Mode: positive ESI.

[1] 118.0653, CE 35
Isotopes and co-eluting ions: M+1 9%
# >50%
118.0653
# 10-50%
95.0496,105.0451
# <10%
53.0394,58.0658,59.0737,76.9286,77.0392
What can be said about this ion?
Best ion formula, uncertain: C8H8N+. RT 10.6 min.

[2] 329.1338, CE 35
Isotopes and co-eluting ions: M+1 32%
# >50%
329.1341 [precursor]
# <10%
97.0289 [C5H5O2+],138.0549 [C7H8NO2+ (C7H13NO5 lost)],147.9615,182.0812 [C9H12NO3+ (C5H9NO4 lost)],197.0923 [C9H13N2O3+ (C5H8O4 lost)],209.0920 [C10H13N2O3+ (C4H8O4 lost)],219.0765 [C11H11N2O3+ (C3H10O4 lost)],225.1232 [C11H17N2O3+ (C3H4O4 lost)],226.1314 [C11H18N2O3+•],233.0917 [C12H13N2O3+ (C2H8O4 lost)],237.0101,237.0865,239.1027 [C11H15N2O4+ (C3H6O3 lost)],241.0820 [C10H13N2O5+ (C4H8O2 lost)],247.0369,252.1104 [C12H16N2O4+•],261.0866,268.1052 [C12H16N2O5+•],269.1131 [C12H17N2O5+ (C2H4O2 lost)],270.1206,276.2313,283.0922,283.1286 [C13H19N2O5+ (CH2O2 lost)],293.2581,296.1004 [C13H16N2O6+•],297.1080 [C13H17N2O6+ (CH4O lost)],314.1115 [C13H18N2O7+•]
Identity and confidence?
The ion is C14H21N2O7+. Likely class: Carboxylic acids and derivatives. RT 10.7 min.

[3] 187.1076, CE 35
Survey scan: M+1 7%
# >50%
187.1077 [precursor]
# <10%
58.0659 [C3H8N+ (C5H7NO3 lost)],59.0737
Annotation?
C8H15N2O3+; most likely C8H15N2O3 as [M]+. No structure assigned. RT 10.7 min.
Chance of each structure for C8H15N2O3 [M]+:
- C[N+](C)(C)N1C(=O)CCC1C(=O)O (in silico), p=17%
- not listed, p=83%

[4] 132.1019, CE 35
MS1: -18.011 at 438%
# >50%
132.1019 [precursor]
# <10%
58.0658 [C3H8N+ (C3H6O2 lost)],60.0815 [C3H10N+ (C3H4O2 lost)],94.9121
What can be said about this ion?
C6H14NO2+; most likely C6H13NO2 as [M+H]+. No structure assigned. RT 10.7 min.
Chance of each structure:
- (2-hydroxy-3-oxopropyl)-trimethylazanium, C[N+](C)(C)CC(O)C=O as [M]+, p=6%
- 1-(dioxolan-4-yl)-N,N-dimethylmethanamine, CN(C)CC1COOC1 as [M+H]+, p=4%
- not listed, p=90%

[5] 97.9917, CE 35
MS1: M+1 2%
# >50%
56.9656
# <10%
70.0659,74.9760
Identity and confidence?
Likely inorganic or metal-containing ion. RT 10.8 min.

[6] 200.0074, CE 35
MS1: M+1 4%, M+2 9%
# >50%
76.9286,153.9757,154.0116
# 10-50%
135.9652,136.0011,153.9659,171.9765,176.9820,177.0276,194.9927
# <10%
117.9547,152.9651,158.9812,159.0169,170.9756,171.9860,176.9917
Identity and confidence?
Likely inorganic or metal-containing ion. RT 10.8 min.

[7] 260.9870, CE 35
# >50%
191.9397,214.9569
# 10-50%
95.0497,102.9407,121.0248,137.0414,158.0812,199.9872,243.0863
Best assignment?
Formula: undetermined. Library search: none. RT 10.8 min.

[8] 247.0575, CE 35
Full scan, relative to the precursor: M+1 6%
# >50%
98.9846 [H4O4P+ (C6H12O4 lost)]
# 10-50%
173.0210 [C3H10O6P+ (C3H6O2 lost)],247.0576 [precursor]
# <10%
75.0447 [C3H7O2+ (C3H9O6P lost)],116.9949
What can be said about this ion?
[M+H]+ of C6H15O8P, probably glycero-3-phospho-(1'-glycerol), O=P(O)(OCC(O)CO)OCC(O)CO. RT 10.8 min.
Chance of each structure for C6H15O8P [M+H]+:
- glycero-3-phospho-(1'-glycerol), O=P(O)(OCC(O)CO)OCC(O)CO, p=72%
- O=P(O)(OCC(O)CO)OC(CO)CO, p=4%
- not listed, p=24%

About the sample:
Instrument: Q Exactive
Preparation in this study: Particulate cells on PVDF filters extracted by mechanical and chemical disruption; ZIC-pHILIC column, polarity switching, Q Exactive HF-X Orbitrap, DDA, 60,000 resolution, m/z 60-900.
Time: 0 hours
Setting: Puget Sound seawater, 8 m depth, summer
Material: marine particulate matter on filter
Dose: 90 nM
Method: HILIC positive mode DDA
Treatment: 13C7,15N-labelled homarine
Latitude and longitude as deposited: 48.15 N, 123.01 W
Data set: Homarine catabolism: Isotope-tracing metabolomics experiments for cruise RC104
